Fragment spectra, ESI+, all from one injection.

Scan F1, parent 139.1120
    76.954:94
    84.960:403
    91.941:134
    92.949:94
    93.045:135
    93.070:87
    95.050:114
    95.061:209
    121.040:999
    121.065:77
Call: Ion formula C9H15O+; adduct and structure open. This scan alone may not settle the call. Much of the strong signal is not assigned to this ion. It comes off at 0.7 min.

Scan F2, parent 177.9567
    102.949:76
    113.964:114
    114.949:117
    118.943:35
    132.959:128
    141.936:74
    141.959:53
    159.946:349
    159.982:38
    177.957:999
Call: Reads as inorganic or metal-containing ion. It comes off at 0.7 min.

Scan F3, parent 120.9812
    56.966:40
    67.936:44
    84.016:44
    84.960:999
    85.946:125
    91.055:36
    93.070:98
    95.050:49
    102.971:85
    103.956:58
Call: Probably not a sample metabolite as such: calcium adduct ion, CaCH5O4+. It comes off at 0.7 min.

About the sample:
Organism: Mus musculus
Mass spectrometer: Q-Exactive
Study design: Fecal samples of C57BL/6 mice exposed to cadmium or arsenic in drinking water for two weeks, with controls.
Strain: C57BL/6
Time: 2 weeks exposure
Method: nanoLC Q-Exactive positive DDA
Medium: drinking water
Material: feces
Project: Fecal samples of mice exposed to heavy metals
